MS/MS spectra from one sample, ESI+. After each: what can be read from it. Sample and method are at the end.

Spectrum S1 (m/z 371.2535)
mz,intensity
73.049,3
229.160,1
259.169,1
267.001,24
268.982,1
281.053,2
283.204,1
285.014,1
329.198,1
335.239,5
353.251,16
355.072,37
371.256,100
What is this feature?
Best ion formula, uncertain: C24H35O3+. Observed at 17.7 min.

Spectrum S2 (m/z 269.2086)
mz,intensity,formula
81.071,6,C6H9+
107.083,6,
121.102,7,C9H13+
147.120,10,
205.193,8,
214.253,25,
215.182,9,C16H23+
223.058,10,
233.187,25,
233.203,6,
251.096,11,
251.155,13,
251.201,100,C16H27O2+
269.212,59,precursor
Annotation?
Best ion formula, uncertain: C16H29O3+. Observed at 17.8 min.

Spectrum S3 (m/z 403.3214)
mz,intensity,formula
253.199,8,
255.208,6,
321.189,7,
323.275,6,C24H35+
339.235,7,
349.220,6,
349.292,15,C26H37+
357.201,10,
367.233,11,
367.297,13,C26H39O+
367.319,6,
385.243,10,
385.313,100,C26H41O2+
403.321,38,precursor
Best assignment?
C26H43O3+; most likely C26H42O3 as [M+H]+. No structure assigned. Observed at 17.4 min.

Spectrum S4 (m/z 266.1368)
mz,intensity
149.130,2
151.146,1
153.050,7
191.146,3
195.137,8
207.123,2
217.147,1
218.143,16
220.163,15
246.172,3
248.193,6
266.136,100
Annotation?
The ion is C12H21NNaO4+. Another ion of the same compound would help confirm this. Observed at 17.6 min.

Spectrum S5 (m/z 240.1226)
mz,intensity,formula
151.113,17,C10H15O+
152.105,3,
182.049,2,
194.121,9,
198.113,100,C10H16NO3+
200.239,3,
222.089,3,
222.158,3,
222.195,3,
240.120,5,
What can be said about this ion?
C12H18NO4+; most likely C12H17NO4 as [M+H]+. No structure assigned. Observed at 17.6 min.
Ranked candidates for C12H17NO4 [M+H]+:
  N-[1-(4-methoxy-6-oxopyran-2-yl)-2-methylpropyl]acetamide, COc1cc(C(NC(C)=O)C(C)C)oc(=O)c1 36%
  none of these 64%

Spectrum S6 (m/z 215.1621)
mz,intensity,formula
83.084,4,
95.086,8,C7H11+
109.103,17,C8H13+
119.089,9,
127.112,53,C8H15O+
151.149,12,C11H19+
157.018,5,
157.041,5,
161.133,5,C12H17+
161.143,5,
169.157,4,
177.104,6,
197.129,5,
197.155,100,C12H21O2+
What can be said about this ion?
Best ion formula, uncertain: C12H23O3+. Observed at 17.4 min.
Ranked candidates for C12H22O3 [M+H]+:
  5-oxododecanoic Acid, CCCCCCCC(=O)CCCC(=O)O 15%
  9-keto lauric acid, CCCC(=O)CCCCCCCC(=O)O 4%
  none of these 81%

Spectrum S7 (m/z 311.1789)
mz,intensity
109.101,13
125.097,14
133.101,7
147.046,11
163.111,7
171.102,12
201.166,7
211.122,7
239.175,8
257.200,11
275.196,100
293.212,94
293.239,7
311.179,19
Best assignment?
Best ion formula, uncertain: C18H28ClO2+. This scan alone may not settle the call. Much of the strong signal is not assigned to this ion. Observed at 17.8 min.

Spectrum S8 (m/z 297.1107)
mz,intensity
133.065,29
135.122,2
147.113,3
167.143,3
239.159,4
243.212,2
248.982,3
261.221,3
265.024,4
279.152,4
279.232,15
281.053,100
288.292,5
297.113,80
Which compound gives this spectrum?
Best ion formula, uncertain: C16H18NaO4+. Another ion of the same compound would help confirm this. Much of the strong signal is not assigned to this ion. Observed at 17.4 min.

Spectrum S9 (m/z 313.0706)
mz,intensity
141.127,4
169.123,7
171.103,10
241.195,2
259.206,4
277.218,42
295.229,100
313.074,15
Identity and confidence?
Best ion formula, uncertain: C17H13O6+. This scan alone may not settle the call. Much of the strong signal is not assigned to this ion. Observed at 17.5 min.

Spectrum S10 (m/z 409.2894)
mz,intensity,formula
131.090,3,
173.137,3,
227.149,3,
241.194,3,
245.154,4,
273.190,4,
319.252,4,
337.231,3,
355.262,100,C24H35O2+
356.262,11,
373.273,12,C24H37O3+
374.290,3,
391.258,3,
407.160,4,
Annotation?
Tentatively cholic acid, CC(CCC(=O)O)C1CCC2C3C(O)CC4CC(O)CCC4(C)C3CC(O)C12C or a related isomer (C24H40O5, [M+H]+). Likely class: Steroids and steroid derivatives. This scan alone may not settle the call. Observed at 17.7 min.
Ranked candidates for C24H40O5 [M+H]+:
  Muricholic acid, CC(CCC(=O)O)C1CCC2C3C(O)C(O)C4CC(O)CCC4(C)C3CCC12C 17%
  cholic acid, CC(CCC(=O)O)C1CCC2C3C(O)CC4CC(O)CCC4(C)C3CC(O)C12C 5%
  CC(CCC(=O)O)C1CC(O)C2C3CCC4CC(O)CCC4(C)C3C(O)CC12C 4%
  CC(CCC(=O)O)C1CCC2C3CCC4(O)CC(O)CCC4(C)C3CC(O)C12C 3%
  none of these 71%

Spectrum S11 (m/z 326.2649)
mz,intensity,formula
173.135,4,
254.206,7,
255.163,6,
255.210,100,C19H27+
266.108,4,
273.222,56,C19H29O+
273.254,8,
290.200,3,
291.238,18,
308.137,3,
308.259,17,C19H34NO2+
309.230,4,
309.245,3,
326.268,30,precursor
Which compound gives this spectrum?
Best ion formula, uncertain: C19H36NO3+. Observed at 17.6 min.
Ranked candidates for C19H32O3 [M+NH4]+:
  Androstane-3,11,17-triol #, CC12CC(O)C3C(CCC4CC(O)CCC43C)C1CCC2O 5%
  5alpha-androstane-3beta,6alpha,17beta-triol, CC12CCC3C(CC(O)C4CC(O)CCC43C)C1CCC2O 4%
  CC12CCC(O)CC1CCC1C2CCC2(C)C(O)CC(O)C12 3%
  none of these 88%

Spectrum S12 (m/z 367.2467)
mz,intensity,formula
159.117,9,C12H15+
185.140,7,
219.178,7,C15H23O+
229.205,7,
241.053,7,
247.206,19,C17H27O+
257.196,27,
275.202,63,C18H27O2+
293.212,11,C18H29O3+
303.116,14,
331.143,11,
349.165,13,
349.239,100,C21H33O4+
350.267,26,
Annotation?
Best ion formula, uncertain: C21H35O5+. Observed at 17.6 min.

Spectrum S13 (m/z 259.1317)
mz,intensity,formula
163.039,3,C9H7O3+
189.090,4,C12H13O2+
189.130,19,C13H17O+
195.120,4,C15H15+
203.143,3,C14H19O+
213.088,4,
213.126,14,C15H17O+
214.254,6,
217.085,4,C13H13O3+
231.136,24,
241.089,19,
241.123,16,C16H17O2+
241.191,7,
259.134,100,precursor
What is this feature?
Best ion formula, uncertain: C16H19O3+. Observed at 17.8 min.

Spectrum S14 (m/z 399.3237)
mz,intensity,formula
127.115,3,
241.196,3,
253.204,5,
255.212,6,C19H27+
271.200,6,
279.210,4,
281.225,4,C21H29+
293.233,4,
309.255,3,
335.217,5,
353.218,5,
363.306,21,C27H39+
381.318,100,C27H41O+
399.323,62,precursor
What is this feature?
Best ion formula, uncertain: C27H43O2+. Observed at 17.6 min.

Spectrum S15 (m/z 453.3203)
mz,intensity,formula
166.162,2,
214.253,4,
228.118,3,
238.185,3,
271.172,4,
317.226,2,
333.192,3,
335.225,3,
335.242,6,
353.253,33,C24H33O2+
371.259,100,C24H35O3+
381.309,9,
399.341,4,
417.331,3,
Which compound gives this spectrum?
Best ion formula, uncertain: C26H45O6+. Observed at 17.8 min.

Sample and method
Mass spectrometer: TripleTOF 5600
Sample metadata: material: culture medium; method: TripleTOF 5600+ positive, Phenyl-Hexyl nanoLC; run type: medium control; treatment: 1 M NaCl (optimal)
Dataset: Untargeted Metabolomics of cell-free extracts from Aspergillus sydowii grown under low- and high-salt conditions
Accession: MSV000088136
